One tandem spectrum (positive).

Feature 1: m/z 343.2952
96.0839 = 53; 110.0675 = 46; 113.0702 = 43 = C5H9N2O+; 155.0892 = 47; 160.1143 = 51; 175.1456 = 40 = C8H19N2O2+; 181.1216 = 43 = C11H17O2+; 183.1712 = 48; 195.0343 = 73; 196.0945 = 139; 199.1370 = 45; 240.2337 = 999 = C15H30NO+; 241.2348 = 210; 275.0858 = 49
Interpretation: Ion formula probably C19H39N2O3+. Likely class: Carboxylic acids and derivatives. It comes off at 608 s.

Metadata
Source given for the study: Colostethus panamansis
MS platform: maXis
Sample: extract: ethyl acetate; medium: R2A broth; setting: dorsal skin
Data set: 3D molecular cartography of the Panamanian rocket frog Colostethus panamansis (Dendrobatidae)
